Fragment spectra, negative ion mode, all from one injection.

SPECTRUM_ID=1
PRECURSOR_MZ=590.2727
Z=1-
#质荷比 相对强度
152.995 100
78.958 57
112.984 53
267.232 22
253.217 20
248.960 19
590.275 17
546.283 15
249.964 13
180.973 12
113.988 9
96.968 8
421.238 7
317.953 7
Ion formula probably C27H45NO11P-. The spectrum may be mixed. Eluted at 602 s. CE 40.
Peak formulas, by exact mass: 590.275 = C27H45NO11P- precursor; 546.283 = C26H45NO9P-; 267.232 = C17H31O2-; 253.217 = C16H29O2-; 152.995 = C3H6O5P-; 96.968 = H2O4P-; 78.958 = O3P-

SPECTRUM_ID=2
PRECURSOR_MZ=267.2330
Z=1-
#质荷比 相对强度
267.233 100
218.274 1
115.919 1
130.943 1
Ion formula probably C17H31O2-. May be an in-source fragment. Eluted at 603 s. CE 40.

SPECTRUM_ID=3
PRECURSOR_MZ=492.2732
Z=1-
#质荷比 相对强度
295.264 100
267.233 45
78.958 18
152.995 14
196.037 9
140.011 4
Ion formula probably C23H43NO8P-. The spectrum may be mixed. Eluted at 603 s. CE 40.
Peak formulas, by exact mass: 295.264 = C19H35O2-; 267.233 = C17H31O2-; 152.995 = C3H6O5P-; 140.011 = C2H7NO4P-; 78.958 = O3P-
Chance of each structure for C23H44NO8P [M-H]-: CCCCCCC=CCCCCCCCC(=O)NCCOP(=O)(O)OCC(O)COC(C)=O, p=0.07; CCCCC=CCCCCCCCC(=O)NCCOP(=O)(O)OCC(O)COC(=O)CCC, p=0.03; CCCCCCCCC=CCCCCCCCC(=O)OCCOP(=O)(O)OCC(N)C(=O)O, p=0.03; none of these, p=0.87

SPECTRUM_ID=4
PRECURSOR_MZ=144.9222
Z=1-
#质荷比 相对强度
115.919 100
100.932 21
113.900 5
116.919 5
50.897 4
Likely inorganic or metal-containing ion. Eluted at 603 s. CE 40.

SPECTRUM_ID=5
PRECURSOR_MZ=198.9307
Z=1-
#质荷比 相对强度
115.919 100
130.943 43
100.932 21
Likely inorganic or metal-containing ion. Eluted at 603 s. CE 40.

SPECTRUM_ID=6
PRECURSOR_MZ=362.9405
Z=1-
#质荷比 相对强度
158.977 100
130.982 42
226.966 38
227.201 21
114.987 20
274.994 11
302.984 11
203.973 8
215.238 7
Likely inorganic or metal-containing ion. Eluted at 603 s. CE 40.

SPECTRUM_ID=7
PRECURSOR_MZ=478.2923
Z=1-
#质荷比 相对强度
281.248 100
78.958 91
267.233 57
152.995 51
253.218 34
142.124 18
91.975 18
A weak lead: LPE 18:1, C23H46NO7P, [M-H]-. The spectrum may be mixed. Eluted at 603 s. CE 40.
Peak formulas, by exact mass: 281.248 = C18H33O2-; 267.233 = C17H31O2-; 253.218 = C16H29O2-; 152.995 = C3H6O5P-; 78.958 = O3P-

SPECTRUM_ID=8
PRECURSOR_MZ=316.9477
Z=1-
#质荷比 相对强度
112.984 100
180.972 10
Likely salt cluster ion: C5HO6F6Na2-. Eluted at 604 s. CE 40.

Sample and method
Species: Edwardsiella tarda
Mass spectrometer: Agilent 6470A
Sample: material: Bacterial cells; medium: M9 minimal medium; strain: ATCC 15947; time: 5 h; treatment: exogenous L-arginine; chromatography: Normal phase; Agilent ZORBAX Eclipse Plus C18 (100 x 2.1 mm, 3.5 µm)
Study: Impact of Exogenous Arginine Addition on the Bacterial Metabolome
